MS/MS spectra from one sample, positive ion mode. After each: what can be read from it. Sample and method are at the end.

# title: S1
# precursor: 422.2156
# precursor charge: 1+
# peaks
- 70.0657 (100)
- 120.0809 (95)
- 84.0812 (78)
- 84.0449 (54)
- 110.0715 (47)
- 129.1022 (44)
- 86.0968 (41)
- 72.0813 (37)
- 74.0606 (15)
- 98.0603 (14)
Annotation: By mass alone: 120.0809 C8H10N+, 110.0715 C5H8N3+, 98.0603 C5H8NO+, 86.0968 C5H12N+, 84.0812 C5H10N+, 84.0449 C4H6NO+, 74.0606 C3H8NO+, 72.0813 C4H10N+, 70.0657 C4H8N+. Possible markers: 120.0809 (phenylalanine immonium), 110.0715 (histidine immonium), 86.0968 (leucine or isoleucine immonium). It comes off at 111 s.

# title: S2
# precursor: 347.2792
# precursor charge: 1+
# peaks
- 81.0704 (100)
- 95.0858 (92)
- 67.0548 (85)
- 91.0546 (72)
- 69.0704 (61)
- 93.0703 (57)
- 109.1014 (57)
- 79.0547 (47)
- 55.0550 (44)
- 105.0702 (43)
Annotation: By mass alone: 109.1014 C8H13+, 105.0702 C8H9+, 95.0858 C7H11+, 93.0703 C7H9+, 91.0546 C7H7+, 81.0704 C6H9+, 79.0547 C6H7+, 69.0704 C5H9+, 67.0548 C5H7+, 55.0550 C4H7+. Possible markers: 91.0546 (benzyl or tropylium). It comes off at 166 s.

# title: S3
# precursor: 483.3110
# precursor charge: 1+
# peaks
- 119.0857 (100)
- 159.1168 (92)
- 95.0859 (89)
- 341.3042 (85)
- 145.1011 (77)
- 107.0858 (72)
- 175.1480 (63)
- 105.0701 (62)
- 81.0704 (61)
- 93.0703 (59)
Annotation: By mass alone: 159.1168 C12H15+, 145.1011 C11H13+, 119.0857 C9H11+, 107.0858 C8H11+, 105.0701 C8H9+, 95.0859 C7H11+, 93.0703 C7H9+, 81.0704 C6H9+. It comes off at 169 s.

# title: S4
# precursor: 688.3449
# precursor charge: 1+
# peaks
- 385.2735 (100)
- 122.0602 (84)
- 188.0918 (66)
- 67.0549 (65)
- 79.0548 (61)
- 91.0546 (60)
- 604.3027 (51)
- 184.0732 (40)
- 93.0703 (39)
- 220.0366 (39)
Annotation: [M+H]+ of C33H54NO12P; a weak lead is CCC=CCC=CCC=CCC=CCC=CCC=CCCC(=O)OC(CO)COP(=O)(O)OCCNCC1(O)OCC(O)C(O)C1O or something close to it. (p = 0.51). It comes off at 173 s.
Structure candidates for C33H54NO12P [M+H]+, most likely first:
- 0.30 CCC=CCC=CCC=CCC=CCC=CCC=CCCC(=O)OCC(O)COP(=O)(O)OCCNCC1(O)OCC(O)C(O)C1O
- 0.29 CCC=CCC=CCC=CCC=CCC=CCC=CCCC(=O)OC(CO)COP(=O)(O)OCCNCC1(O)OCC(O)C(O)C1O
- 0.41 none of these
Annotated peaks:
- 220.0366: C7H11NO5P+
- 188.0918: C8H14NO4+
- 184.0732: C5H15NO4P+
- 122.0602: C7H8NO+
- 93.0703: C7H9+
- 91.0546: C7H7+
- 79.0548: C6H7+
- 67.0549: C5H7+

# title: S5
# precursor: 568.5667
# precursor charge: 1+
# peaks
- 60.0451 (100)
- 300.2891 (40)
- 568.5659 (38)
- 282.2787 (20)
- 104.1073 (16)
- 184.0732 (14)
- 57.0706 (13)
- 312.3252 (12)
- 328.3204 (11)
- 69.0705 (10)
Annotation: Best ion formula, uncertain: C36H74NO3+. (p = 0.89). It comes off at 217 s.
Annotated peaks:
- 568.5659: precursor
- 328.3204: C20H42NO2+
- 312.3252: C20H42NO+
- 300.2891: C18H38NO2+
- 282.2787: C18H36NO+
- 104.1073: C5H14NO+
- 69.0705: C5H9+
- 60.0451: C2H6NO+
- 57.0706: C4H9+

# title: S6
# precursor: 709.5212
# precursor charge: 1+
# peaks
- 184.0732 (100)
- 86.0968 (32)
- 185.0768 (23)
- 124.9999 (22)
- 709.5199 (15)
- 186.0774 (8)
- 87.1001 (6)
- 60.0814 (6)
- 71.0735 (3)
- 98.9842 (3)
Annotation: By mass alone: 86.0968 C5H12N+, 60.0814 C3H10N+. It comes off at 249 s.

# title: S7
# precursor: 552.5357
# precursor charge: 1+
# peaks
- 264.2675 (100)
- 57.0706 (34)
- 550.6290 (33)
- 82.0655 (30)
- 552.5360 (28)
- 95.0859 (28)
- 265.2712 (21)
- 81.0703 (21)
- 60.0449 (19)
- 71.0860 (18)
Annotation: The ion is C35H70NO3+. (p = 1.00). It comes off at 259 s.
Annotated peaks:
- 552.5360: precursor
- 95.0859: C7H11+
- 82.0655: C5H8N+
- 81.0703: C6H9+
- 71.0860: C5H11+
- 60.0449: C2H6NO+
- 57.0706: C4H9+

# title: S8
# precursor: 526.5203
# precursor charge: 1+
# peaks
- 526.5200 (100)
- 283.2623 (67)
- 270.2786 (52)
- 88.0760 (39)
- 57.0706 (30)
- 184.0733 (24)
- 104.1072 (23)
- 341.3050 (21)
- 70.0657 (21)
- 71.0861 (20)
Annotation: By mass alone: 104.1072 C5H14NO+, 88.0760 C4H10NO+, 71.0861 C5H11+, 70.0657 C4H8N+, 57.0706 C4H9+. Possible markers: 104.1072 (choline), 70.0657 (proline immonium). It comes off at 259 s.

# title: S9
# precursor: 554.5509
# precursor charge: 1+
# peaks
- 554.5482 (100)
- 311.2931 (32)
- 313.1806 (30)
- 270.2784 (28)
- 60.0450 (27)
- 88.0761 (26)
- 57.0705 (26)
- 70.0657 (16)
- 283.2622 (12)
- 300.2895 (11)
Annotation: By mass alone: 88.0761 C4H10NO+, 70.0657 C4H8N+, 60.0450 C2H6NO+, 57.0705 C4H9+. Possible markers: 70.0657 (proline immonium). It comes off at 325 s.

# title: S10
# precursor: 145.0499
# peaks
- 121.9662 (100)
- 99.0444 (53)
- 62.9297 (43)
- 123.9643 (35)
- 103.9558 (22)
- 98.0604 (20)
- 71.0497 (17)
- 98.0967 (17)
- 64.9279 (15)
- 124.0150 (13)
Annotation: The ion is C6H9O4+. Some main peaks are unassigned, so the spectrum may be mixed. It comes off at 357 s.

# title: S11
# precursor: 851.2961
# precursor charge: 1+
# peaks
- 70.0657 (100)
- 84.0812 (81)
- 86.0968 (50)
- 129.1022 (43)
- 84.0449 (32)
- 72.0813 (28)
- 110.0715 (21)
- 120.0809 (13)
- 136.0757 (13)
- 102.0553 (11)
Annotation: By mass alone: 120.0809 C8H10N+, 110.0715 C5H8N3+, 102.0553 C4H8NO2+, 86.0968 C5H12N+, 84.0812 C5H10N+, 84.0449 C4H6NO+, 72.0813 C4H10N+, 70.0657 C4H8N+. Possible markers: 110.0715 (histidine immonium), 86.0968 (leucine or isoleucine immonium), 84.0812 (lysine or pipecolate immonium). It comes off at 367 s.

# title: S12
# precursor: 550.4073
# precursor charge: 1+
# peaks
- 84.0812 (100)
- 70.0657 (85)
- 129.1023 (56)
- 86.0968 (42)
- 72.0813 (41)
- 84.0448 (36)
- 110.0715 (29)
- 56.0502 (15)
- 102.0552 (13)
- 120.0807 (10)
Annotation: By mass alone: 120.0807 C8H10N+, 110.0715 C5H8N3+, 102.0552 C4H8NO2+, 86.0968 C5H12N+, 84.0812 C5H10N+, 84.0448 C4H6NO+, 72.0813 C4H10N+, 70.0657 C4H8N+, 56.0502 C3H6N+. Possible markers: 110.0715 (histidine immonium), 86.0968 (leucine or isoleucine immonium), 84.0812 (lysine or pipecolate immonium). Ranked ion formulas (unconfirmed): C27H56N3O8+ 0.10. It comes off at 371 s.

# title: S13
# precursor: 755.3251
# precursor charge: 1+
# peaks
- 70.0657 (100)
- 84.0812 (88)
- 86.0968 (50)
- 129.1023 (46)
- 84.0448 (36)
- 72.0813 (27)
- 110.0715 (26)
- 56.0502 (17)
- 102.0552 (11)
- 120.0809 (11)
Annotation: By mass alone: 120.0809 C8H10N+, 110.0715 C5H8N3+, 102.0552 C4H8NO2+, 86.0968 C5H12N+, 84.0812 C5H10N+, 84.0448 C4H6NO+, 72.0813 C4H10N+, 70.0657 C4H8N+, 56.0502 C3H6N+. Possible markers: 110.0715 (histidine immonium), 86.0968 (leucine or isoleucine immonium), 84.0812 (lysine or pipecolate immonium). It comes off at 371 s.

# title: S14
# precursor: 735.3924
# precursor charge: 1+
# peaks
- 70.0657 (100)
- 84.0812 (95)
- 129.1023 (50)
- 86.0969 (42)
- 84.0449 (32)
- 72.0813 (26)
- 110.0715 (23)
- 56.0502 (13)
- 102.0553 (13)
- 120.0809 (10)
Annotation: By mass alone: 120.0809 C8H10N+, 110.0715 C5H8N3+, 102.0553 C4H8NO2+, 86.0969 C5H12N+, 84.0812 C5H10N+, 84.0449 C4H6NO+, 72.0813 C4H10N+, 70.0657 C4H8N+, 56.0502 C3H6N+. Possible markers: 110.0715 (histidine immonium), 84.0812 (lysine or pipecolate immonium), 84.0449 (glutamate or glutamine fragment). It comes off at 372 s.

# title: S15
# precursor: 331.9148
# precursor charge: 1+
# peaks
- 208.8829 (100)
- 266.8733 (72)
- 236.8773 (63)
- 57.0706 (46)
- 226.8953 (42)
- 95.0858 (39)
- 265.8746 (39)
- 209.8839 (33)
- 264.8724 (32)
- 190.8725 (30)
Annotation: Reads as inorganic or metal-containing ion. (p = 0.80). It comes off at 377 s.

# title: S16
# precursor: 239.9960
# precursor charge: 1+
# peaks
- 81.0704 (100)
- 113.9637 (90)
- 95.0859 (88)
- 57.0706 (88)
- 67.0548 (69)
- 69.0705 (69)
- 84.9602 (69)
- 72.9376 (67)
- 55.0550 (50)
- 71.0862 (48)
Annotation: Probably not a sample metabolite as such: iron adduct ion, FeC8H10NO4+. (p = 0.87). It comes off at 384 s.

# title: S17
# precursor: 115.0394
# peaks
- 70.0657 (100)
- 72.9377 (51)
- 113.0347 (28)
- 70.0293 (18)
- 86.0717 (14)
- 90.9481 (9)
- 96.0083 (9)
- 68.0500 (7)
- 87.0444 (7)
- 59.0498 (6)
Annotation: By mass alone: 87.0444 C4H7O2+, 70.0293 C3H4NO+, 59.0498 C3H7O+. It comes off at 422 s.

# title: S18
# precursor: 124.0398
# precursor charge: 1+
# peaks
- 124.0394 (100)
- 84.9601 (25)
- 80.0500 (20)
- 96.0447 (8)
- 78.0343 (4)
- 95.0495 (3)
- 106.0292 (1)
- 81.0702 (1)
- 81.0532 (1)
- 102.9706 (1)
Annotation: The ion is C6H6NO2+. (p = 1.00). It comes off at 450 s.
Annotated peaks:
- 124.0394: precursor
- 106.0292: C6H4NO+ (H2O lost)
- 96.0447: C5H6NO+ (CO lost)
- 80.0500: C5H6N+ (CO2 lost)
- 78.0343: C5H4N+ (CH2O2 lost)

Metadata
Species: Mus musculus
Mass spectrometer: Q Exactive Plus
Study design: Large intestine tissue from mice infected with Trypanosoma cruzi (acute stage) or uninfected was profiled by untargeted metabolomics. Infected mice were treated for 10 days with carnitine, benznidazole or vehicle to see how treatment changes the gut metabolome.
Sample metadata: intestine segment position: A; treatment: none (uninfected); time: 10 days of treatment; health: uninfected; material: large intestine tissue
Project: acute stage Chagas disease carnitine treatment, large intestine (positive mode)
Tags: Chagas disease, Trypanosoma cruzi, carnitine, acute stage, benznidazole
